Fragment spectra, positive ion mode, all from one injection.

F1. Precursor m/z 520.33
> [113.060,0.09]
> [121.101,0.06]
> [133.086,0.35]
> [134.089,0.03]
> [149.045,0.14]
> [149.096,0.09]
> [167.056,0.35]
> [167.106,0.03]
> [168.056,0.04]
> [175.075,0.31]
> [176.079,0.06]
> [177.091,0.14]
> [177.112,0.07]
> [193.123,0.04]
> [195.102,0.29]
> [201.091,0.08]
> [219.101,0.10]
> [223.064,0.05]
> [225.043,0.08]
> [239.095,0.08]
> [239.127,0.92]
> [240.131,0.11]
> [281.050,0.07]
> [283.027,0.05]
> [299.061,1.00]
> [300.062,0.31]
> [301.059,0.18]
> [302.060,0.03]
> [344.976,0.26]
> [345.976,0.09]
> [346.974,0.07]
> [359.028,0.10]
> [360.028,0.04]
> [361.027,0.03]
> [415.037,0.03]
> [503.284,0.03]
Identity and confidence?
Likely siloxane background ion. Estimated probability 0.95. It comes off at 489 s.

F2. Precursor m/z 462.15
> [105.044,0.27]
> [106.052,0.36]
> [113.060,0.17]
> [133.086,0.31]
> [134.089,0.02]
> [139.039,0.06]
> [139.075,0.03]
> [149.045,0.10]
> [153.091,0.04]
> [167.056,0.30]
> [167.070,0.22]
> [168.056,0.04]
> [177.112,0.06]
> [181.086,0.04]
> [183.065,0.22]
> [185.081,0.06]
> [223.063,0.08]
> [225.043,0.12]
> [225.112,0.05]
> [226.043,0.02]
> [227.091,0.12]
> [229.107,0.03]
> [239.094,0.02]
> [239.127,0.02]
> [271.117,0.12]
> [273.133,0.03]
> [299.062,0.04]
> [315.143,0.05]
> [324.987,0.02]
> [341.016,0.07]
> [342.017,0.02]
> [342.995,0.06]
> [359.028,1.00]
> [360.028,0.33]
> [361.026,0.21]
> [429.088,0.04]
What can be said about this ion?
Likely siloxane background ion. Estimated probability 0.95. It comes off at 489 s.

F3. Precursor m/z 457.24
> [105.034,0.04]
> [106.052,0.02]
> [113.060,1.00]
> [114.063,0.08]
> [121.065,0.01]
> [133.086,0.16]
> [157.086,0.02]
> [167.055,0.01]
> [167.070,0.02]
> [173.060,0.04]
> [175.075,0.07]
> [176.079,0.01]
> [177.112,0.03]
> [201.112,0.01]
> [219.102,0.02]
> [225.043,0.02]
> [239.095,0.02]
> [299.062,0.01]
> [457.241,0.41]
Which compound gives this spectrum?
By mass alone: 113.060 C6H9O2+. It comes off at 489 s.

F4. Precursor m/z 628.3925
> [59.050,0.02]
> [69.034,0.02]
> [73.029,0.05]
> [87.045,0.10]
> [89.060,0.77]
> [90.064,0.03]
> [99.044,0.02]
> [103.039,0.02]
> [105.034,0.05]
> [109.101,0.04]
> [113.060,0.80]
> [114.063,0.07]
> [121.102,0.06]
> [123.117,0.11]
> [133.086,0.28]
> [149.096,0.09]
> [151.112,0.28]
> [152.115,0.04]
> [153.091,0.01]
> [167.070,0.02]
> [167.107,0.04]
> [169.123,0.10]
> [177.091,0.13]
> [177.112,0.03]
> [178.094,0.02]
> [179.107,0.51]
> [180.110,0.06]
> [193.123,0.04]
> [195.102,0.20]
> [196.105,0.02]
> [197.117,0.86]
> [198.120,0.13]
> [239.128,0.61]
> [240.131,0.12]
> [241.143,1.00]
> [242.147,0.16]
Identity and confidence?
By mass alone: 123.117 C9H15+, 121.102 C9H13+, 113.060 C6H9O2+, 89.060 C4H9O2+, 87.045 C4H7O2+. It comes off at 490 s.

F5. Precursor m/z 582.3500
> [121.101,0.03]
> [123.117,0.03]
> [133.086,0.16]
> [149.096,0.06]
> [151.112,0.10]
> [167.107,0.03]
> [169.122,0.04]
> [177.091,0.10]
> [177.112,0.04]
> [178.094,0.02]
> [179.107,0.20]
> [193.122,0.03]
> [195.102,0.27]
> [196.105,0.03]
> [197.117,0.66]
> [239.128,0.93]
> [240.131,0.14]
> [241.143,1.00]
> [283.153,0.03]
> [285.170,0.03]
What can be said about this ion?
Unknown. It comes off at 490 s.

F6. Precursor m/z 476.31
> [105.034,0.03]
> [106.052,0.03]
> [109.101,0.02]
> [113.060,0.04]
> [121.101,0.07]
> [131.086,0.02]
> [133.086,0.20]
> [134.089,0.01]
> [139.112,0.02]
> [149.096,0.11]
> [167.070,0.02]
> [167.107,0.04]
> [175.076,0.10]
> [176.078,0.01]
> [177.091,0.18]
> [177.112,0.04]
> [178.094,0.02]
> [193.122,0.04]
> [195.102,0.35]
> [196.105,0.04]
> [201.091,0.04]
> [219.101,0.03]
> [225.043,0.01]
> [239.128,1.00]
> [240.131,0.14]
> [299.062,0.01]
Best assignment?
Likely siloxane background ion. This scan alone may not settle the call. Estimated probability 0.93. It comes off at 490 s.

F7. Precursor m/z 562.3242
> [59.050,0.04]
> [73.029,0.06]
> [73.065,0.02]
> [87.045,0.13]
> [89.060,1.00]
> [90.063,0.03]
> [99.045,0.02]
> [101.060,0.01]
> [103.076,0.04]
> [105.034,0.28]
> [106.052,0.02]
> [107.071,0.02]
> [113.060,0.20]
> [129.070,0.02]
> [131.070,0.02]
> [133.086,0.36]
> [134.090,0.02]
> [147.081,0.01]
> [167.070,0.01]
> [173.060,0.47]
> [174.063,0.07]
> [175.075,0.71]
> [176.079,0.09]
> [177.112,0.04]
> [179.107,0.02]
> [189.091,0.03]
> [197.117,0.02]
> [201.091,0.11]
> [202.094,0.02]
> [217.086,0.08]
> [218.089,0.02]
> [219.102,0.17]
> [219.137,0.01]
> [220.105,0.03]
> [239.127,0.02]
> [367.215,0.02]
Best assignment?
By mass alone: 113.060 C6H9O2+, 89.060 C4H9O2+, 87.045 C4H7O2+, 73.029 C3H5O2+. It comes off at 490 s.

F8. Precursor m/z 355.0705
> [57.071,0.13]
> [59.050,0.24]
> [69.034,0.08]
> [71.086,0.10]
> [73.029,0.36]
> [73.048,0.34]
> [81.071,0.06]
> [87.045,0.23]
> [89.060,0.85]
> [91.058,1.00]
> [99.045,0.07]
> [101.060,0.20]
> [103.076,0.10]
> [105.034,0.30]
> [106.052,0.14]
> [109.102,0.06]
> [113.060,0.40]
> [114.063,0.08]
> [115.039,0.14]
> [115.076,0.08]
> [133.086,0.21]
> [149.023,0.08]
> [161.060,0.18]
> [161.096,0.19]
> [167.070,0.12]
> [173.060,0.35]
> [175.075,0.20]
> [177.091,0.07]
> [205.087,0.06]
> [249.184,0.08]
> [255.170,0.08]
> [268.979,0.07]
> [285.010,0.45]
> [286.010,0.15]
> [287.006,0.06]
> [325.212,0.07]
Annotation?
By mass alone: 115.076 C6H11O2+, 115.039 C5H7O3+, 113.060 C6H9O2+, 109.102 C8H13+, 103.076 C5H11O2+, 101.060 C5H9O2+, 99.045 C5H7O2+, 89.060 C4H9O2+, 87.045 C4H7O2+, 81.071 C6H9+, 73.029 C3H5O2+, 71.086 C5H11+, 69.034 C4H5O+, 59.050 C3H7O+. It comes off at 490 s.

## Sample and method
Organism: Theonella swinhoei
MS platform: Q Exactive
Study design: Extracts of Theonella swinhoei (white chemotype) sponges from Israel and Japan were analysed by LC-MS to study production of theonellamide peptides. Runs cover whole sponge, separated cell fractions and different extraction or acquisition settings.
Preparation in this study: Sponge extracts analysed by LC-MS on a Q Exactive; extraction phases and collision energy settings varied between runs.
Study: Theonella swinhoei (white chemotype)
